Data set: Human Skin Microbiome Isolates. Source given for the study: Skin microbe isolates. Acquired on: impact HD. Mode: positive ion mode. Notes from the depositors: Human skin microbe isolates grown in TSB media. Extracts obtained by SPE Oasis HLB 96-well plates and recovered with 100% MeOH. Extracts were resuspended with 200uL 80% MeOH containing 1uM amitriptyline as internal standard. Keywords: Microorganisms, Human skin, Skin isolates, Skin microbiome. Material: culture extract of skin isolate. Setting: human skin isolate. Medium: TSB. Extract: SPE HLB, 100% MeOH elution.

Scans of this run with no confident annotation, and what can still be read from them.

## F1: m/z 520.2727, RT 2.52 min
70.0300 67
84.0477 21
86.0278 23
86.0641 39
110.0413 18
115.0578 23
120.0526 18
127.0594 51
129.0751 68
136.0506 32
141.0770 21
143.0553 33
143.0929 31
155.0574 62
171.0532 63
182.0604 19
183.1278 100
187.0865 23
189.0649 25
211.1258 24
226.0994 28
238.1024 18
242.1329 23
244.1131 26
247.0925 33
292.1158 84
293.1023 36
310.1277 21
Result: Small ions: 143.0929 C5H11N4O+, 141.0770 C5H9N4O+. No confident formula. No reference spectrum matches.

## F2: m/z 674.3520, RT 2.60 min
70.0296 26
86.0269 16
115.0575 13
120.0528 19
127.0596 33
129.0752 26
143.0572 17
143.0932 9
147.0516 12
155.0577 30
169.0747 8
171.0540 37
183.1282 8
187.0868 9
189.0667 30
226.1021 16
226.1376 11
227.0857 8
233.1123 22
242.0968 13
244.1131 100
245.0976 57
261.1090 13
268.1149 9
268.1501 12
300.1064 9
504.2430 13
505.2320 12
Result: Small ions: 143.0932 C5H11N4O+. No confident formula. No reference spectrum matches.

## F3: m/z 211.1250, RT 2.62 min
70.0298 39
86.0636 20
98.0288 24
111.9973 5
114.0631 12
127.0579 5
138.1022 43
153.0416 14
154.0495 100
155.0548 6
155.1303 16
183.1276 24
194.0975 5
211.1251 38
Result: No confident formula. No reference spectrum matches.

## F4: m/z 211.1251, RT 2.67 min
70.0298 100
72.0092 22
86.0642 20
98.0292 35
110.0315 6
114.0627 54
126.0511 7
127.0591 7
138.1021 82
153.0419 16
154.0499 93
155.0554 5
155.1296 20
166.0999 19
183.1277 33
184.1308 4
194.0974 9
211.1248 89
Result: No confident formula. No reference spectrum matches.

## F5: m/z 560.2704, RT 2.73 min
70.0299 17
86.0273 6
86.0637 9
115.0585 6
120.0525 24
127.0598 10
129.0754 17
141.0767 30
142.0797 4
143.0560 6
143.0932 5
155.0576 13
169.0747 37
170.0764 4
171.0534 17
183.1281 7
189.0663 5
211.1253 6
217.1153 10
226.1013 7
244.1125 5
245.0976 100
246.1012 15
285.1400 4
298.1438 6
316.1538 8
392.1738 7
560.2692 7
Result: Small ions: 143.0932 C5H11N4O+, 141.0767 C5H9N4O+. No confident formula. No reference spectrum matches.

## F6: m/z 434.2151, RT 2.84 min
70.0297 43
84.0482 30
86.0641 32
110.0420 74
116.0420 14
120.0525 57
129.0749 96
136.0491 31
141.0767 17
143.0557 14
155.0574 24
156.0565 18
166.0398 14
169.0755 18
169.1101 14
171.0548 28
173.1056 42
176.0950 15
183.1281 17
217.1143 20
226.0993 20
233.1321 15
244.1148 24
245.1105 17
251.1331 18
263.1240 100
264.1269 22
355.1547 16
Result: Small ions: 141.0767 C5H9N4O+. No confident formula. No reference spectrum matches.

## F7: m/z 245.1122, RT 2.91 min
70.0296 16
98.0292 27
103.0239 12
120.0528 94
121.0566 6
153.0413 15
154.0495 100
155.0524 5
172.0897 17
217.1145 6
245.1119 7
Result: Mass differences fit C3H9NO2 to 154.0495. Small ions: 154.0495 C7H8NO3+. No confident formula. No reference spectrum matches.

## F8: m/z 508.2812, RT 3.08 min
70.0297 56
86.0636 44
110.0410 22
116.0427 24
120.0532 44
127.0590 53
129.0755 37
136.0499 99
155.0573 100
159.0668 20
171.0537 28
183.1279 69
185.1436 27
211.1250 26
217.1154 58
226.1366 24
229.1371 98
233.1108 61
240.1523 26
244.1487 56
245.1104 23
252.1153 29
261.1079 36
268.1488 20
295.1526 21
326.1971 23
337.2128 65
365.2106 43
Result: Small ions: 159.0668 C8H7N4+. No confident formula. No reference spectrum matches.

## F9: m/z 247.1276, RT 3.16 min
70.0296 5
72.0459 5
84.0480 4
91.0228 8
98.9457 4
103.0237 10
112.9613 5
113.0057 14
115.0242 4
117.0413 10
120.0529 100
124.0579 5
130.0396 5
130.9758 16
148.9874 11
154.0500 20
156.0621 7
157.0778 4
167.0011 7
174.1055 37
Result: No confident formula. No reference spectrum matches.

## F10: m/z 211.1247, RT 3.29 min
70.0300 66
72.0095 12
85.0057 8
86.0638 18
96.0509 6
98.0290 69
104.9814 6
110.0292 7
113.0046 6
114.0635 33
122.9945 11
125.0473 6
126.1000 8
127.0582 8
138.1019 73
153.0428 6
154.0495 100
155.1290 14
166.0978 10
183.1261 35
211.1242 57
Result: No confident formula. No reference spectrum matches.

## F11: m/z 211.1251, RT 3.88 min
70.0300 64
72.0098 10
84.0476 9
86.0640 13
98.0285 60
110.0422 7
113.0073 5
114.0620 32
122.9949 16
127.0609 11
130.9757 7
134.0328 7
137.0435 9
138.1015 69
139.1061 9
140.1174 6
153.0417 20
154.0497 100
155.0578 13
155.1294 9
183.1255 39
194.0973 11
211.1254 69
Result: Mass differences fit NH3 to 194.0973. No confident formula. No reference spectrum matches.

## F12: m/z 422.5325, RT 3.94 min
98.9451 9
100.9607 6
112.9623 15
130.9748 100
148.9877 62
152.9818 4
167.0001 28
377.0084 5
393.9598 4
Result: Reads as inorganic or metal-containing ion.

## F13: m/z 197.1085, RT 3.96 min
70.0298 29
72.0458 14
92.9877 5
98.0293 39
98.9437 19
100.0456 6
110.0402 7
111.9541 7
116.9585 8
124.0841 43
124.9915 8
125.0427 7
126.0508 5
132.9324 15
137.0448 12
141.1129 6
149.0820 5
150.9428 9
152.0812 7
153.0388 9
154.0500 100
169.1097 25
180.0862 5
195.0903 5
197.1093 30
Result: No confident formula. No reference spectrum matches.

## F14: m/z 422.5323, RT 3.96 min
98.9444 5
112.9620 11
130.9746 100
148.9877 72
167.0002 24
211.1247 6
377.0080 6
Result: Reads as inorganic or metal-containing ion.

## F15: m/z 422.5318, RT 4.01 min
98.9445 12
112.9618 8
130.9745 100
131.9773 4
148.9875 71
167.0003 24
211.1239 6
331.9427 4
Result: Reads as inorganic or metal-containing ion.

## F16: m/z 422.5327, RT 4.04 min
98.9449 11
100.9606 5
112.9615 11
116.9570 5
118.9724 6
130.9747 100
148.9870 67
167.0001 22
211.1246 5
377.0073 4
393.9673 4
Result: Reads as inorganic or metal-containing ion.

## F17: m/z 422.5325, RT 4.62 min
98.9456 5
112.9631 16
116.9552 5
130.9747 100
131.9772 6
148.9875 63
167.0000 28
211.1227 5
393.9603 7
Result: Reads as inorganic or metal-containing ion.

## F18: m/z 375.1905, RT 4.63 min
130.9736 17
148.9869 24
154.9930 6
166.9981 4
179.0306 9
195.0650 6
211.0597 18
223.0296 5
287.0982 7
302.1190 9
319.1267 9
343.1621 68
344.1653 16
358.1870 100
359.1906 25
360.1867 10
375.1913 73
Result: Best ion formula, uncertain: C20H27N2O5+. This ion alone may not settle the call.

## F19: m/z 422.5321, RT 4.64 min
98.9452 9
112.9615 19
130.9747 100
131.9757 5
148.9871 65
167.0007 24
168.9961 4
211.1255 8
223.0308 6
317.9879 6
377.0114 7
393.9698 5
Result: Reads as inorganic or metal-containing ion.
